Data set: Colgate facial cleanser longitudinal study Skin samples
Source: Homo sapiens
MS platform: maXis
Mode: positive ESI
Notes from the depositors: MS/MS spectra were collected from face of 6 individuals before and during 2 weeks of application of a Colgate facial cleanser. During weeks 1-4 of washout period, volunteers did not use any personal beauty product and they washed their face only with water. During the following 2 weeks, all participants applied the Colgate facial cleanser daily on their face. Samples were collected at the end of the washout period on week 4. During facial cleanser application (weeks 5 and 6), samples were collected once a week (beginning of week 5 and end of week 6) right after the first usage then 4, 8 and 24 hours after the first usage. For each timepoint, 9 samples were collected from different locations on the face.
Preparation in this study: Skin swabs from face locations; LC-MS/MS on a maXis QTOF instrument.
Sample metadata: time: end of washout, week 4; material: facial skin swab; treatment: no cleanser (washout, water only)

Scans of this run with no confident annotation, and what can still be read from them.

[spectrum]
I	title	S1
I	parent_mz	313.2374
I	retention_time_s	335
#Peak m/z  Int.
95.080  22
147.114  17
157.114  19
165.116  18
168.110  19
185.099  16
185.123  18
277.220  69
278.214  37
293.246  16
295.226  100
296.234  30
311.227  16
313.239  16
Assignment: Ion formula probably C18H33O4+. Much of the strong signal is not assigned to this ion.

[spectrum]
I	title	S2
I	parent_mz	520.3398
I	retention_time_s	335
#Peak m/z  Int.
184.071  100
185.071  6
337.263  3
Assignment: Composition C26H51NO7P+; not identified further. A better scan would help confirm this.

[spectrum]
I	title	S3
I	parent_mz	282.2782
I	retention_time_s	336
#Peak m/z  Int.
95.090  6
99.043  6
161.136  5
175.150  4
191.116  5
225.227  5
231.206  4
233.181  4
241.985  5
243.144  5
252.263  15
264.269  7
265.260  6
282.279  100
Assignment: C18H36NO+; most likely C18H35NO as [M+H]+. No structure assigned.

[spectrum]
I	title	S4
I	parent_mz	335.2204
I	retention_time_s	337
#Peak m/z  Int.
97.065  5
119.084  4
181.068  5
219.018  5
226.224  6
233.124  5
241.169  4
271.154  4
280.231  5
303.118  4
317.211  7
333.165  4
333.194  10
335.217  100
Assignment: Ion formula probably C18H32NaO4+. This ion alone may not settle the call.

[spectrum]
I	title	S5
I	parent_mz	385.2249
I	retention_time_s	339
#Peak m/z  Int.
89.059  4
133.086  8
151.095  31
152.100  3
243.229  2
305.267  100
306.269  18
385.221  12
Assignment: Tentatively 2-[2-(2-undecoxyethoxy)ethoxy]ethyl hydrogen sulfate, CCCCCCCCCCCOCCOCCOCCOS(=O)(=O)O or a related isomer (C17H36O7S, [M+H]+). Likely class: Organic sulfuric acids and derivatives.
Peak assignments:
  385.221 = C17H37O7S+ precursor
  305.267 = C17H37O4+ (SO3 lost)
  151.095 = C6H15O4+
  133.086 = C6H13O3+
  89.059 = C4H9O2+
Candidates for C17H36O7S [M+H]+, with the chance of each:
  2-[2-(2-undecoxyethoxy)ethoxy]ethyl hydrogen sulfate, CCCCCCCCCCCOCCOCCOCCOS(=O)(=O)O (0.62)
  other (0.38)

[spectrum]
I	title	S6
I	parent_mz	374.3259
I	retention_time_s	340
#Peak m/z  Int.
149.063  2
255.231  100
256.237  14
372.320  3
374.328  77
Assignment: Ion formula probably C21H44NO4+. A better scan would help confirm this.
Peak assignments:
  374.328 = C21H44NO4+ precursor
  255.231 = C16H31O2+

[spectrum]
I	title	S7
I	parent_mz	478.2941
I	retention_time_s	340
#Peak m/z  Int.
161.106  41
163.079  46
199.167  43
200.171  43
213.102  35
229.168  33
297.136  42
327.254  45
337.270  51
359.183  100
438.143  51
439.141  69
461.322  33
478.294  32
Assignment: Ion formula probably C23H45NO7P+. A better scan would help confirm this.

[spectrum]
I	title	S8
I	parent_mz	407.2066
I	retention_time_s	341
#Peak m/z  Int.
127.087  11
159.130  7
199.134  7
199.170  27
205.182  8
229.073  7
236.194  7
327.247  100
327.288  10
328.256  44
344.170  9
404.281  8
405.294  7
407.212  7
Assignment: Composition C17H36NaO7S+; not identified further. A better scan would help confirm this. Much of the strong signal is not assigned to this ion.

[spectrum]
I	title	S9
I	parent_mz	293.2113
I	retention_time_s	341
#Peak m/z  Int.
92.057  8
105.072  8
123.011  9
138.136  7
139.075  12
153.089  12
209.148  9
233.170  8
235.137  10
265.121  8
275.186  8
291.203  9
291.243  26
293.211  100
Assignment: Ion formula probably C18H29O3+. A better scan would help confirm this.

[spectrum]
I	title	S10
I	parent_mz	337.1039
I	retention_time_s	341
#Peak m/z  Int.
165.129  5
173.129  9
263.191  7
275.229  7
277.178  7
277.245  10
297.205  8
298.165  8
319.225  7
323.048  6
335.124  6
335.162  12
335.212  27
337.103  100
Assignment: Ion formula probably C18H18NaO5+. This ion alone may not settle the call.

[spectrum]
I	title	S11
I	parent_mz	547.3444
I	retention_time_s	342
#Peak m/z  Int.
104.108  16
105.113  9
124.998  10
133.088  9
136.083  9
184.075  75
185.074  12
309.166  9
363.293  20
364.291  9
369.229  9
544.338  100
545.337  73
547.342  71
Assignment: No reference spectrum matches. Formula: undetermined. By mass alone: 105.113 C3H13N4+, 104.108 C5H14NO+. Commonly read as 104.108 (choline), though other structures fit.

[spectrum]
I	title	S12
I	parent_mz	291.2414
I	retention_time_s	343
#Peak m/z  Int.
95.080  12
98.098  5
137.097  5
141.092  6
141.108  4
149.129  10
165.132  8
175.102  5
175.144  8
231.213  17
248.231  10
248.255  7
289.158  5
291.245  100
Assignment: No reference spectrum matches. Formula: undetermined.

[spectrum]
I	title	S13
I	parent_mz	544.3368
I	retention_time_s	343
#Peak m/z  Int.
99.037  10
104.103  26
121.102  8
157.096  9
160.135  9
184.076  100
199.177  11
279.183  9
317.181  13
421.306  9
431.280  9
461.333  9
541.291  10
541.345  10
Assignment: Ion formula probably C28H51NO7P+. Likely class: Glycerophospholipids.
Peak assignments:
  421.306 = C22H46O5P+
  184.076 = C12H10NO+
  121.102 = C9H13+

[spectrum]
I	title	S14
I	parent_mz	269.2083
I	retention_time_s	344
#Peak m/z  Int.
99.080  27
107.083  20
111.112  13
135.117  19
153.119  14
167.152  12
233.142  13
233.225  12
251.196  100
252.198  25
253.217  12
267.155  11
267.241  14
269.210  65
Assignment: Composition C16H29O3+; not identified further. A better scan would help confirm this.

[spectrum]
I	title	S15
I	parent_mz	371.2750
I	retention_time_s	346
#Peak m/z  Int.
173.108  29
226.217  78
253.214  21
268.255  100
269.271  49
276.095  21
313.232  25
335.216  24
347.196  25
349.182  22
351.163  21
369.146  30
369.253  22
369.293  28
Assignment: Ion formula probably C19H40NaO5+. This ion alone may not settle the call. Much of the strong signal is not assigned to this ion.

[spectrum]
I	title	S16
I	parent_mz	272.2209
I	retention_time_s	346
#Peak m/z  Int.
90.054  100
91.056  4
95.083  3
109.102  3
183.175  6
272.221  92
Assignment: [M+H]+ of C15H29NO3; probably 2-(dodecanoylamino)propanoic acid, CCCCCCCCCCCC(=O)NC(C)C(=O)O or a near isomer. Likely class: Carboxylic acids and derivatives.
Peak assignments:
  272.221 = C15H30NO3+ precursor
  183.175 = C12H23O+ (C3H7NO2 lost)
  90.054 = C3H8NO2+
Candidates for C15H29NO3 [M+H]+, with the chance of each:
  2-(dodecanoylamino)propanoic acid, CCCCCCCCCCCC(=O)NC(C)C(=O)O (0.40)
  N-Dodecanoyl-N-methylglycine, CCCCCCCCCCCC(=O)N(C)CC(=O)O (0.17)
  other (0.43)

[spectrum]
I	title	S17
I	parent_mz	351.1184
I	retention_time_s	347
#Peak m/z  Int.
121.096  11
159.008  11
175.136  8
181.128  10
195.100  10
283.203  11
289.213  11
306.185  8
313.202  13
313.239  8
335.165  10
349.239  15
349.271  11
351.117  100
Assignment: Ion formula probably C19H20NaO5+. This ion alone may not settle the call.

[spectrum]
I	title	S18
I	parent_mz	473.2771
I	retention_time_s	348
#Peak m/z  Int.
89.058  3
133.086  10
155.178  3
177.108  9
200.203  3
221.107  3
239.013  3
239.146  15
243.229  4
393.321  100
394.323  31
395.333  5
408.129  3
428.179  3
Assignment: Ion formula probably C21H45O9S+. This ion alone may not settle the call.
Peak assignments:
  393.321 = C21H45O6+ (SO3 lost)
  239.146 = C14H23OS+
  133.086 = C6H13O3+

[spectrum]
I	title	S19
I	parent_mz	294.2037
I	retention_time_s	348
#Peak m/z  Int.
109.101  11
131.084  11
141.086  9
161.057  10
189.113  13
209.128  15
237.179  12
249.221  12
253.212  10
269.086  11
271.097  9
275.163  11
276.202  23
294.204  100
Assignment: Composition C15H29NNaO3+; not identified further. A better scan would help confirm this.

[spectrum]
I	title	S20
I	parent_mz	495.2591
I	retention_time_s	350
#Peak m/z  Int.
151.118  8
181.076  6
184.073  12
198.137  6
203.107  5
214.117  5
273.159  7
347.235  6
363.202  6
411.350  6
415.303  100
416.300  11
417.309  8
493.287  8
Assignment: C21H44NaO9S+; most likely C21H44O9S as [M+Na]+. No structure assigned. This ion alone may not settle the call.
Peak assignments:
  415.303 = C21H44NaO6+ (SO3 lost)
  203.107 = C13H15O2+

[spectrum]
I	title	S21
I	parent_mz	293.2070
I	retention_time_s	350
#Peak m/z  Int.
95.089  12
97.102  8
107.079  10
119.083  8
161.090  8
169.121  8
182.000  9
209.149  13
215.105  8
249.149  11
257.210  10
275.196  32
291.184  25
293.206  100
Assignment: Ion formula probably C16H30NaO3+. This ion alone may not settle the call.

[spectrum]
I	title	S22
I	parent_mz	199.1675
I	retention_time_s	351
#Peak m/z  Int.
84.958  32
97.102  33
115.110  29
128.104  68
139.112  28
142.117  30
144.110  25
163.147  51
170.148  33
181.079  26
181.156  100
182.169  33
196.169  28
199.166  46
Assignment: Composition C12H23O2+; not identified further. A better scan would help confirm this.

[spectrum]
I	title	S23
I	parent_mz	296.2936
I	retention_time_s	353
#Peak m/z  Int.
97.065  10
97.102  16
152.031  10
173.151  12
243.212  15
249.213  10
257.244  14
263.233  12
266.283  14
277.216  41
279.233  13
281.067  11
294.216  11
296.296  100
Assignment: Ion formula probably C19H38NO+. A better scan would help confirm this.

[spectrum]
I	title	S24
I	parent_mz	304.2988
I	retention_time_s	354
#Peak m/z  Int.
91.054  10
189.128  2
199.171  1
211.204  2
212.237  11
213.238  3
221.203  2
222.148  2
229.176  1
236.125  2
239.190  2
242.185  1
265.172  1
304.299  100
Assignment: [M]+ of C21H38N; probably Benzododecinium, CCCCCCCCCCCC[N+](C)(C)Cc1ccccc1 or a near isomer. Likely class: Benzene and substituted derivatives. A better scan would help confirm this.
Peak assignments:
  212.237 = C14H30N+ (C7H8 lost)
  91.054 = C7H7+
Candidates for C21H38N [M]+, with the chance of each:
  Benzododecinium, CCCCCCCCCCCC[N+](C)(C)Cc1ccccc1 (0.90)
  other (0.10)

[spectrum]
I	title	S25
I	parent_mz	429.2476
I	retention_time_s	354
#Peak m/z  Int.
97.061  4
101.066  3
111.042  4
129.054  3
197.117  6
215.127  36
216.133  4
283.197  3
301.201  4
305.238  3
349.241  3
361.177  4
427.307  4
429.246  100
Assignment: Ion formula probably C22H37O8+.
Peak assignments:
  429.246 = C22H37O8+ precursor
  301.201 = C16H29O5+
  215.127 = C11H19O4+
  197.117 = C11H17O3+
  129.054 = C6H9O3+

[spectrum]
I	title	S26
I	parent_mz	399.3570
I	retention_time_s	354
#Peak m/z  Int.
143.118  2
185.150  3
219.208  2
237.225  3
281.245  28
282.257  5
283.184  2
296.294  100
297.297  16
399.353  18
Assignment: [M+H]+ of C23H46N2O3; probably pendecamaine, CCCCCCCCCCCCCCCC(=O)NCCC[N+](C)(C)CC(=O)[O-] or a near isomer. Likely class: Carboxylic acids and derivatives.
Peak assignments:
  399.353 = C23H47N2O3+ precursor
  296.294 = C19H38NO+
  281.245 = C18H33O2+
Candidates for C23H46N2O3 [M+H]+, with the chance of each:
  pendecamaine, CCCCCCCCCCCCCCCC(=O)NCCC[N+](C)(C)CC(=O)[O-] (0.78)
  other (0.22)

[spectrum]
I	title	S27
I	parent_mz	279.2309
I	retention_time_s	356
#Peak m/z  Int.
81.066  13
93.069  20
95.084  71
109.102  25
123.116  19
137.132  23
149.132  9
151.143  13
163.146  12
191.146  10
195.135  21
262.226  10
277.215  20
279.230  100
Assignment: Composition C18H31O2+; not identified further. Likely class: Fatty Acyls.
Peak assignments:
  279.230 = C18H31O2+ precursor
  149.132 = C11H17+
  137.132 = C10H17+
  123.116 = C9H15+
  109.102 = C8H13+
  95.084 = C7H11+
  93.069 = C7H9+

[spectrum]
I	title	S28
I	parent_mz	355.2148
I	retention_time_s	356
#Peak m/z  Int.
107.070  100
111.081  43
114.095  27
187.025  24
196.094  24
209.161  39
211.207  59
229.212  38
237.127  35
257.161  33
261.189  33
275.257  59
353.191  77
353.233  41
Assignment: Ion formula probably C16H35O6S+. A better scan would help confirm this. Much of the strong signal is not assigned to this ion.

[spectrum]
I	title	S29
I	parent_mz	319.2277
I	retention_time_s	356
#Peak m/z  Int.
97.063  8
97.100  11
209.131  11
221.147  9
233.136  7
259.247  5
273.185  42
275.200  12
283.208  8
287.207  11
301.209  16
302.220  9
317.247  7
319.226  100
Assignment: Ion formula probably C20H31O3+.
